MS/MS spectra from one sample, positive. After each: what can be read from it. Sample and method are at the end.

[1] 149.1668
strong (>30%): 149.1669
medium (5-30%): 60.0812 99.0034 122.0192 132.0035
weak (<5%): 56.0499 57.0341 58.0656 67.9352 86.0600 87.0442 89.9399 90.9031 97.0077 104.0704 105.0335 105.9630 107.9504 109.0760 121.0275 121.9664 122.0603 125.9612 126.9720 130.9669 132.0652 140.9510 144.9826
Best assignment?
Low-mass fragments fit 60.0812 C3H10N+. No confident formula. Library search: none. Retention 2.3 min.

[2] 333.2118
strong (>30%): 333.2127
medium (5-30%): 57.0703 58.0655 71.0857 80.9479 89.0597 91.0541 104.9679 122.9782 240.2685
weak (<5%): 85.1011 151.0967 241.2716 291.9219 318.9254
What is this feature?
Low-mass fragments fit 91.0541 C7H7+, 89.0597 C4H9O2+, 85.1011 C6H13+, 71.0857 C5H11+, 58.0655 C3H8N+, 57.0703 C4H9+. Possible markers: 91.0541 (benzyl or tropylium), 89.0597 (polyethylene glycol unit). No confident formula. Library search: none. Retention 5.1 min.

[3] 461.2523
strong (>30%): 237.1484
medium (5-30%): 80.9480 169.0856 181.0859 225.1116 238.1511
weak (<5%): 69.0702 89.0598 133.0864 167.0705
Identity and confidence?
Tentative composition C26H37O7+. Retention 5.4 min.
Peak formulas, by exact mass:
  69.0702: C5H9+
  167.0705: C9H11O3+
  169.0856: C9H13O3+
  181.0859: C10H13O3+
  225.1116: C12H17O4+
  237.1484: C14H21O3+
Ranked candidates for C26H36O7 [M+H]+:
  CCCCCC(=O)c1c(O)cc(O)c(C(C2=C(O)C(C)(C)C(=O)C(C)(C)C2=O)C(C)C)c1O, p=0.20
  something else, p=0.80

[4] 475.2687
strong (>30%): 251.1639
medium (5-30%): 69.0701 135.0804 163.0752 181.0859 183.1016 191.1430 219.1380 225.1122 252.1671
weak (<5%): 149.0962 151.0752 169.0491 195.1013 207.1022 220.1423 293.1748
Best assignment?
Tentative composition C27H39O7+. Retention 5.6 min.
Peak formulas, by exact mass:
  69.0701: C5H9+
  135.0804: C9H11O+
  163.0752: C10H11O2+
  181.0859: C10H13O3+
  183.1016: C10H15O3+
  191.1430: C13H19O+
  219.1380: C14H19O2+
  225.1122: C12H17O4+
  251.1639: C15H23O3+

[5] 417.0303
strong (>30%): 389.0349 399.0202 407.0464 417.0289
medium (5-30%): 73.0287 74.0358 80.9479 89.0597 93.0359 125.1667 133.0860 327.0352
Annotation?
Neutral losses: H2O to 399.0202, CO to 389.0349. Low-mass fragments fit 133.0860 C6H13O3+, 89.0597 C4H9O2+, 73.0287 C3H5O2+. Possible markers: 89.0597 (polyethylene glycol unit). No confident formula. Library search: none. Retention 0.4 min.

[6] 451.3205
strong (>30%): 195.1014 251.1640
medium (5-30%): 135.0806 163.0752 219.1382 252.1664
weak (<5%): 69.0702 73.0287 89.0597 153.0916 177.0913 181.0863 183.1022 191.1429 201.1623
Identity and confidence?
Likely formula C30H42O3 ([M+H]+, ion C30H43O3+). Retention 6.1 min.
Peak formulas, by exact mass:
  135.0806: C9H11O+
  163.0752: C10H11O2+
  195.1014: C11H15O3+
  219.1382: C14H19O2+
  251.1640: C15H23O3+
Ranked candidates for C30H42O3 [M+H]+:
  Cc1ccc2c(c1)C(C(C)C)CCC21CC(CC(C)C)C2=C(O1)C(C)(C)C(=O)C(C)(C)C2=O, p=0.46
  something else, p=0.54

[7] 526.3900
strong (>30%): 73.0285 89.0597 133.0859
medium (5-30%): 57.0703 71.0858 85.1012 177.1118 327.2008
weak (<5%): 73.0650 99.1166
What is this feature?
Low-mass fragments fit 133.0859 C6H13O3+, 89.0597 C4H9O2+, 85.1012 C6H13+, 73.0285 C3H5O2+, 71.0858 C5H11+, 57.0703 C4H9+. Possible markers: 133.0859 (polyethylene glycol unit), 89.0597 (polyethylene glycol unit). No confident formula. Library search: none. Retention 5.0 min.

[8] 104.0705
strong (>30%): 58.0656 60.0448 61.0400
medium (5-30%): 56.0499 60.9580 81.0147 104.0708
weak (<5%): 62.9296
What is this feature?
Likely formula C4H9NO2 ([M+H]+, ion C4H10NO2+). Retention 3.5 min.
Peak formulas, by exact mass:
  56.0499: C3H6N+ (loss of CH4O2)
  58.0656: C3H8N+ (loss of CH2O2)
  60.0448: C2H6NO+ (loss of C2H4O)
  104.0708: precursor

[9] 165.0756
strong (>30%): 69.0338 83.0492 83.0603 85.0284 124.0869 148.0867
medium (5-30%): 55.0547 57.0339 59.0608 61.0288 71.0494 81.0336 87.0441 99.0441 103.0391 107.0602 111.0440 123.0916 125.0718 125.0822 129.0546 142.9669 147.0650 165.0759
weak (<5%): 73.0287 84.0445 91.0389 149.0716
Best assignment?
Likely formula C6H12O5 ([M+H]+, ion C6H13O5+). Likely class: Organooxygen compounds. Retention 4.8 min.
Peak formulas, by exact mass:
  55.0547: C4H7+
  57.0339: C3H5O+
  61.0288: C2H5O2+
  69.0338: C4H5O+ (loss of C2H8O4)
  71.0494: C4H7O+ (loss of C2H6O4)
  81.0336: C5H5O+ (loss of CH8O4)
  83.0492: C5H7O+ (loss of CH6O4)
  85.0284: C4H5O2+ (loss of C2H8O3)
  87.0441: C4H7O2+ (loss of C2H6O3)
  99.0441: C5H7O2+ (loss of CH6O3)
  103.0391: C4H7O3+ (loss of C2H6O2)
  111.0440: C6H7O2+ (loss of 3 H2O)
  129.0546: C6H9O3+ (loss of 2 H2O)
  147.0650: C6H11O4+ (loss of H2O)
  165.0759: precursor
Ranked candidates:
  1,5-anhydro-glucitol, OCC1OCC(O)C(O)C1O as [M+H]+, p=0.06
  2-[(1R)-1,2-dihydroxyethyl]oxolane-3,4-diol, OCC(O)C1OCC(O)C1O as [M+H]+, p=0.05
  Mannitol, OCC(O)C(O)C(O)C(O)CO as [M+H-H2O]+, p=0.04
  Arabino-2-deoxyhexose, OCC1OC(O)CC(O)C1O as [M+H]+, p=0.04
  something else, p=0.81

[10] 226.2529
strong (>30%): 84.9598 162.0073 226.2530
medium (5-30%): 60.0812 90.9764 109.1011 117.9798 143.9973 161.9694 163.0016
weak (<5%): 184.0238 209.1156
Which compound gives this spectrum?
Low-mass fragments fit 60.0812 C3H10N+. No confident formula. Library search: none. Retention 2.2 min.

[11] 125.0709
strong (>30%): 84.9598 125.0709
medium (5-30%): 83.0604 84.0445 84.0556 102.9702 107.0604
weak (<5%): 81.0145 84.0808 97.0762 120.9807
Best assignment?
Composition C6H9N2O+; not identified further. Retention 3.7 min.

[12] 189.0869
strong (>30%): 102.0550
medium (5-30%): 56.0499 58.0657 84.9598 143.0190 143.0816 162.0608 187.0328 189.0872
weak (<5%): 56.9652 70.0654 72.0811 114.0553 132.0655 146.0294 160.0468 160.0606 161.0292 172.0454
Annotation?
Tentatively 2-[3-(carboxymethyl)imidazolidin-1-yl]acetic acid, O=C(O)CN1CCN(CC(=O)O)C1 (C7H12N2O4, [M+H]+). Likely class: Carboxylic acids and derivatives. Retention 0.4 min.
Peak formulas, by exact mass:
  56.0499: C3H6N+
  58.0657: C3H8N+
  102.0550: C4H8NO2+ (loss of C3H5NO2)
  143.0816: C6H11N2O2+ (loss of CH2O2)
  189.0872: precursor
Ranked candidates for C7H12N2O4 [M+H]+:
  2-[3-(carboxymethyl)imidazolidin-1-yl]acetic acid, O=C(O)CN1CCN(CC(=O)O)C1, p=0.60
  something else, p=0.40

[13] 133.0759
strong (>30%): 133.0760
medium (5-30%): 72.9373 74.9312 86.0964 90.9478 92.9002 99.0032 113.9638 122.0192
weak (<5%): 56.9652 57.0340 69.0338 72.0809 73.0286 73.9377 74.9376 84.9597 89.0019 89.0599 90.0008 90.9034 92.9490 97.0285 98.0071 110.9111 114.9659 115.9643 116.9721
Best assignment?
No confident formula. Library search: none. Retention 1.0 min.

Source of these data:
Source given for the study: environmental samples
Acquired on: Q Exactive
Preparation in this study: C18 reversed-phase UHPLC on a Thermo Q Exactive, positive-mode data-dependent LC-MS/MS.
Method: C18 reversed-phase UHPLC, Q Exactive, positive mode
Dataset: EMP 500 Metabolomics
Keywords: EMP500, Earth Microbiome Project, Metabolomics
